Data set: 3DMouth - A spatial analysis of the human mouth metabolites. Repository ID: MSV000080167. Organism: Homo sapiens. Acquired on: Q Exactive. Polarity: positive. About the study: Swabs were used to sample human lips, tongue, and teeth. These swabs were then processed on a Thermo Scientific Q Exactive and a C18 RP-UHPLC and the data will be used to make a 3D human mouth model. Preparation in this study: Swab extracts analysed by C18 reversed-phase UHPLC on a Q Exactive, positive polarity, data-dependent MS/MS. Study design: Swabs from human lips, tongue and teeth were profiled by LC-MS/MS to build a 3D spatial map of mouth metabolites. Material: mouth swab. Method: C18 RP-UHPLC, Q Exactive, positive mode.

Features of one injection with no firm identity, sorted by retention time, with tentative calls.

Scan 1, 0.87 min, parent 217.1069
114.0916  999
155.0701  560
217.1066  453 [C10H17O5+ precursor]
173.0809  380 [C8H13O4+ (loss of C2H4O)]
111.0443  325 [C6H7O2+ (loss of C4H10O3)]
194.9433  171
129.0547  124 [C6H9O3+ (loss of C4H8O2)]
83.0496  94 [C5H7O+ (loss of C5H10O4)]
101.0600  76 [C5H9O2+ (loss of C5H8O3)]
115.0949  70
Result: Best ion formula, uncertain: C10H17O5+. Likely class: Carboxylic acids and derivatives. (p = 0.78)

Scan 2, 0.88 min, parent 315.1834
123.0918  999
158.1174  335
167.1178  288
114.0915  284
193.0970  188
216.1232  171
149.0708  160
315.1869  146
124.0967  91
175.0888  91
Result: Best ion formula, uncertain: C16H27O6+. The call may need more than this one scan. Much of the strong signal is not assigned to this ion.

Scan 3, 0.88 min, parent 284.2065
114.0915  999
158.1174  429
89.0602  245 [C4H9O2+ (loss of C8H21NO4)]
239.1488  242 [C10H23O6+ (loss of C2H7N)]
133.0860  191 [C6H13O3+ (loss of C6H17NO3)]
219.0797  83
115.0962  74
170.1562  66 [C10H20NO+ (loss of C2H10O5)]
156.1766  64 [C10H22N+ (loss of C2H8O6)]
254.1464  44
Result: Best ion formula, uncertain: C12H30NO6+. Likely class: Organooxygen compounds. A better scan would help confirm this. (p = 0.80)

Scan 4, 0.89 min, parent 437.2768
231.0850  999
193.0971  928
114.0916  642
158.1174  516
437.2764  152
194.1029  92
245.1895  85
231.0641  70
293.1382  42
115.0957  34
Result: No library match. Candidate ion formulas, none certain: C22H37N4O5+ (score 0.10, explains 84%).

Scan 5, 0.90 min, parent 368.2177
368.2174  999 [C18H30N3O5+ precursor]
193.0971  296 [C10H13N2O2+ (loss of C8H17NO3)]
114.0916  200 [C6H12NO+]
158.1177  67 [C8H16NO2+]
238.1203  59 [C11H16N3O3+ (loss of C7H14O2)]
176.1279  53 [C8H18NO3+ (loss of C10H12N2O2)]
149.0728  43 [C8H9N2O+]
132.1037  38 [C6H14NO2+]
237.1266  34
194.1032  32
Result: Best ion formula, uncertain: C18H30N3O5+. (p = 0.59)

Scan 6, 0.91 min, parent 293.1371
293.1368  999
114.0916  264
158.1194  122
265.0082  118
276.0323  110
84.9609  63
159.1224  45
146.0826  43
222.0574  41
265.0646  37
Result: Best ion formula, uncertain: C12H17N6O3+. Another ion of the same compound would help confirm this.

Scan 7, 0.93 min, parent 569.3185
158.1174  999 [C8H16NO2+]
219.0762  547 [C11H11N2O3+]
114.0915  435 [C6H12NO+]
569.3195  301 [C27H45N4O9+ precursor]
325.1383  256
159.1217  85
245.1891  61
136.0630  45
220.0826  44
142.1516  31
Result: Best ion formula, uncertain: C27H45N4O9+. (p = 0.50)

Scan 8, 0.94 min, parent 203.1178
203.1177  999 [C12H15N2O+ precursor]
159.0916  108 [C10H11N2+ (loss of C2H4O)]
188.0704  45
146.0603  27 [C9H8NO+ (loss of C3H7N)]
111.0444  26
129.0563  23
114.0914  22 [C6H12NO+ (loss of C6H3N)]
101.0600  21
159.0328  18
185.0121  18
Result: Best ion formula, uncertain: C12H15N2O+. A better scan would help confirm this. (p = 0.82)
